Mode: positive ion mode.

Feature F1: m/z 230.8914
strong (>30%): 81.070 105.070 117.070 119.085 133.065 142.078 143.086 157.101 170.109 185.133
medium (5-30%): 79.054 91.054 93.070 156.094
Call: Not annotated. RT 1133 s.

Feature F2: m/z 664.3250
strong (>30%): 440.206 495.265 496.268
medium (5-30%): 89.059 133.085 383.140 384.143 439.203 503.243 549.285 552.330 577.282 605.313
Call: Fragments with one fitting formula: 133.085 C6H13O3+, 89.059 C4H9O2+. RT 1012 s.

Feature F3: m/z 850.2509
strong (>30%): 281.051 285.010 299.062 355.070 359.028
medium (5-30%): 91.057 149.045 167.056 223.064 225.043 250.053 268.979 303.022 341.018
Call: Fragments with one fitting formula: 167.056 C6H7N4O2+, 149.045 C5H9O5+. RT 1100 s.

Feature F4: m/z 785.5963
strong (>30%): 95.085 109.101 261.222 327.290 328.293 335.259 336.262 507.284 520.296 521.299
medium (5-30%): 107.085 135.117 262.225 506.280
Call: Fragments with one fitting formula: 135.117 C10H15+, 109.101 C8H13+, 107.085 C8H11+, 95.085 C7H11+. RT 1020 s.

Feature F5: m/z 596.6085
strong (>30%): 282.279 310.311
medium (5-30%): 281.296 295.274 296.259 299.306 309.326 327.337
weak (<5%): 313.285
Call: Tentative composition C37H78N3O2+. RT 1034 s.
Candidates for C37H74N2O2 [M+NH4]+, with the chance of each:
- N-[2-(heptadecanoylamino)ethyl]octadecanamide, CCCCCCCCCCCCCCCCCC(=O)NCCNC(=O)CCCCCCCCCCCCCCCC 0.50
- not listed 0.50
Peak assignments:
- m/z 281.296 C18H37N2+
- m/z 282.279 C18H36NO+
- m/z 295.274 C18H35N2O+
- m/z 296.259 C18H34NO2+
- m/z 299.306 C18H39N2O+
- m/z 309.326 C20H41N2+
- m/z 310.311 C20H40NO+
- m/z 313.285 C18H37N2O2+
- m/z 327.337 C20H43N2O+

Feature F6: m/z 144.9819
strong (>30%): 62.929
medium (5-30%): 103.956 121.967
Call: Reads as inorganic or metal-containing ion. RT 957 s.

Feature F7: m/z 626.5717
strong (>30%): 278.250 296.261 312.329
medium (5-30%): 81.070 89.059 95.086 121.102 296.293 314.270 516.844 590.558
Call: Tentative composition C38H76NO5+. RT 1035 s.

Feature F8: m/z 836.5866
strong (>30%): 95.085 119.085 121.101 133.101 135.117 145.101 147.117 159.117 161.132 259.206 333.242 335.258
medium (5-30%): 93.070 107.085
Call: Fragments with one fitting formula: 161.132 C12H17+, 159.117 C12H15+, 147.117 C11H15+, 145.101 C11H13+, 135.117 C10H15+, 133.101 C10H13+, 121.101 C9H13+, 119.085 C9H11+, 107.085 C8H11+, 95.085 C7H11+, 93.070 C7H9+. RT 951 s.

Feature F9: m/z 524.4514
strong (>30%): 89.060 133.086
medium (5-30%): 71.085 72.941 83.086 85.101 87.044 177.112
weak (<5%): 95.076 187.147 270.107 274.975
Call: [M+NH4]+ of C28H58O7; a weak lead is CCCCCCCCCCCCCCCCOCCOCCOCCOCCOCCOCCO or something close to it. Likely class: Organooxygen compounds. RT 987 s.
Candidates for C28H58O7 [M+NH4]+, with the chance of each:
- CCCCCCCCCCCCCCCCOCCOCCOCCOCCOCCOCCO 0.63
- not listed 0.37
Peak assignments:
- m/z 71.085 C5H11+
- m/z 83.086 C6H11+
- m/z 85.101 C6H13+
- m/z 87.044 C4H7O2+
- m/z 187.147 C14H19+

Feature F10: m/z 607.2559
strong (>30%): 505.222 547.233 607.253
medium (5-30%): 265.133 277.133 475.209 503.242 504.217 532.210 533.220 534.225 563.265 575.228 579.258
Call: Tentative composition C35H35N4O6+. RT 955 s.
Peak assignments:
- m/z 265.133 C17H17N2O+
- m/z 277.133 C18H17N2O+
- m/z 504.217 C33H30NO4+
- m/z 505.222 C31H29N4O3+
- m/z 532.210 C34H30NO5+
- m/z 533.220 C34H31NO5+•
- m/z 547.233 C33H31N4O4+
- m/z 563.265 C34H35N4O4+
- m/z 575.228 C34H31N4O5+
- m/z 579.258 C34H35N4O5+
- m/z 607.253 C35H35N4O6+ (precursor)

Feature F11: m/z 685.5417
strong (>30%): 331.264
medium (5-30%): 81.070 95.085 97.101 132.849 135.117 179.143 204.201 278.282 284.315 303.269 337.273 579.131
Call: Fragments with one fitting formula: 135.117 C10H15+, 97.101 C7H13+, 95.085 C7H11+, 81.070 C6H9+. RT 1090 s.

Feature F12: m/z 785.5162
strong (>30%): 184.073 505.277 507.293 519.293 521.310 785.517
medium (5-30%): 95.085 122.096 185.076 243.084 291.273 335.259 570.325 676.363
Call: Fragments with one fitting formula: 122.096 C8H12N+, 95.085 C7H11+. RT 1053 s.

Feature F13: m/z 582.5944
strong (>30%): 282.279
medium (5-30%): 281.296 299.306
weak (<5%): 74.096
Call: [M+NH4]+ of C36H72N2O2; a weak lead is N-[2-(hexadecanoylamino)ethyl]octadecanamide, CCCCCCCCCCCCCCCCCC(=O)NCCNC(=O)CCCCCCCCCCCCCCC or something close to it. RT 1083 s.
Candidates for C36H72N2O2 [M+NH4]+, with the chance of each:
- N-[2-(hexadecanoylamino)ethyl]octadecanamide, CCCCCCCCCCCCCCCCCC(=O)NCCNC(=O)CCCCCCCCCCCCCCC 0.38
- not listed 0.62
Peak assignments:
- m/z 74.096 C4H12N+
- m/z 281.296 C18H37N2+
- m/z 282.279 C18H36NO+
- m/z 299.306 C18H39N2O+

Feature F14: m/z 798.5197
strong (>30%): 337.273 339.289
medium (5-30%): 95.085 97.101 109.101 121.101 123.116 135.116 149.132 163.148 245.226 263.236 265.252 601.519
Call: Fragments with one fitting formula: 163.148 C12H19+, 149.132 C11H17+, 135.116 C10H15+, 123.116 C9H15+, 121.101 C9H13+, 109.101 C8H13+, 97.101 C7H13+, 95.085 C7H11+. RT 1048 s.

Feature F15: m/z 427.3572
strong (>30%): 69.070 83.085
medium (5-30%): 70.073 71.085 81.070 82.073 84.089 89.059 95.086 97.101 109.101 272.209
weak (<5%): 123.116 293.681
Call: Likely formula C29H46O2 ([M+H]+, ion C29H47O2+). Likely class: Steroids and steroid derivatives. RT 1029 s.
Candidates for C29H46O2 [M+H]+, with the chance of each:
- 7-Oxostigmasterol, CCC(C=CC(C)C1CCC2C3C(=O)C=C4CC(O)CCC4(C)C3CCC12C)C(C)C 0.23
- 6-Hydroxystigmasta-4,22-dien-3-one, CCC(C=CC(C)C1CCC2C3CC(O)C4=CC(=O)CCC4(C)C3CCC12C)C(C)C 0.17
- CCC(C=CC(C)C1CCC2C3CC(=O)C4CC5OC5CC4(C)C3CCC12C)C(C)C 0.13
- CCC(C=CC(C)C1CCC2C3CC=C4CC(O)CC(=O)C4(C)C3CCC12C)C(C)C 0.08
- not listed 0.39
Peak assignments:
- m/z 69.070 C5H9+
- m/z 71.085 C5H11+
- m/z 81.070 C6H9+
- m/z 83.085 C6H11+
- m/z 95.086 C7H11+
- m/z 97.101 C7H13+
- m/z 109.101 C8H13+
- m/z 123.116 C9H15+

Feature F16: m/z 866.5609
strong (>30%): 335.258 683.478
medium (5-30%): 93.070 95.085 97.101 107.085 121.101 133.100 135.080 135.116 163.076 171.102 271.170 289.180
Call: Fragments with one fitting formula: 171.102 C9H15O3+, 135.116 C10H15+, 135.080 C9H11O+, 133.100 C10H13+, 121.101 C9H13+, 107.085 C8H11+, 97.101 C7H13+, 95.085 C7H11+, 93.070 C7H9+. RT 939 s.

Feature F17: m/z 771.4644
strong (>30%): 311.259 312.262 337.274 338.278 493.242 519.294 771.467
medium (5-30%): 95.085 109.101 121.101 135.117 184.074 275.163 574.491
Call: Fragments with one fitting formula: 135.117 C10H15+, 121.101 C9H13+, 109.101 C8H13+, 95.085 C7H11+. RT 926 s.

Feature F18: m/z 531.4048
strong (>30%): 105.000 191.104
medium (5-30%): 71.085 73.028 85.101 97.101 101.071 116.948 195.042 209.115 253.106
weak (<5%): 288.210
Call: Fragments with one fitting formula: 101.071 C4H9N2O+, 97.101 C7H13+, 85.101 C6H13+, 73.028 C3H5O2+, 71.085 C5H11+. RT 1090 s.

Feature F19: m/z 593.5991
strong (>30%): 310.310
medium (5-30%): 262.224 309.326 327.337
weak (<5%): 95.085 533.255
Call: [M+H]+ of C38H76N2O2; probably CCCCCCCCCCCCCCCCCC(=O)NCCNC(=O)CCCCCCCCCCCCCCCCC or a near isomer. Likely class: Fatty Acyls. RT 1085 s.
Candidates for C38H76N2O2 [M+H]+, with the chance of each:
- CCCCCCCCCCCCCCCCCC(=O)NCCNC(=O)CCCCCCCCCCCCCCCCC 0.72
- not listed 0.28
Peak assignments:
- m/z 95.085 C7H11+
- m/z 309.326 C20H41N2+
- m/z 310.310 C20H40NO+
- m/z 327.337 C20H43N2O+

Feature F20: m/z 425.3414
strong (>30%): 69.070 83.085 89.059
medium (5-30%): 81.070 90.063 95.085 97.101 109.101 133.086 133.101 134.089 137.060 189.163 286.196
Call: Tentatively stigmasta-4,22-diene-3,6-dione, CCC(C=CC(C)C1CCC2C3CC(=O)C4=CC(=O)CCC4(C)C3CCC12C)C(C)C (C29H44O2, [M+H]+). Likely class: Steroids and steroid derivatives. RT 1029 s.
Candidates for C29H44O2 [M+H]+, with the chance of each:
- stigmasta-4,22-diene-3,6-dione, CCC(C=CC(C)C1CCC2C3CC(=O)C4=CC(=O)CCC4(C)C3CCC12C)C(C)C 0.64
- CCC(C=CC(C)C1CCC2C3CC=C4CC(=O)CCC4(C)C3C(=O)CC12C)C(C)C 0.12
- C=C(CCC(C)C1CCC2C3CC(=O)C4=CC(=O)CCC4(C)C3CCC12C)C(C)CC 0.04
- CCC(C=CC(C)C1CCC2C3C(=O)C=C4CC(=O)CCC4(C)C3CCC12C)C(C)C 0.04
- not listed 0.16
Peak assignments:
- m/z 69.070 C5H9+
- m/z 81.070 C6H9+
- m/z 83.085 C6H11+
- m/z 95.085 C7H11+
- m/z 97.101 C7H13+
- m/z 109.101 C8H13+
- m/z 133.101 C10H13+
- m/z 137.060 C8H9O2+
- m/z 189.163 C14H21+

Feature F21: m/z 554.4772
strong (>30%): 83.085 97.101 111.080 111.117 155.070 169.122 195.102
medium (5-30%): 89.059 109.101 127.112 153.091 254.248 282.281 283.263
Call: Fragments with one fitting formula: 169.122 C10H17O2+, 155.070 C8H11O3+, 153.091 C9H13O2+, 127.112 C8H15O+, 111.117 C8H15+, 111.080 C7H11O+, 109.101 C8H13+, 97.101 C7H13+, 89.059 C4H9O2+, 83.085 C6H11+. RT 1081 s.

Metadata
Organism or sample type: Piper
Instrument: Orbitrap ID-X
Study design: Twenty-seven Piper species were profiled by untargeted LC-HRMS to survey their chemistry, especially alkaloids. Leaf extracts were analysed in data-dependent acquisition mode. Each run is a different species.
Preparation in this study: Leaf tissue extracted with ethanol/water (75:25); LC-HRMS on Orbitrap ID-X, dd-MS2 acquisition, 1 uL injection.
Extract: ethanol/water 75:25
Material: leaf
Method: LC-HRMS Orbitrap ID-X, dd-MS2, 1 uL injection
Title: Piper Plants LC-HRMS Screening
Keywords: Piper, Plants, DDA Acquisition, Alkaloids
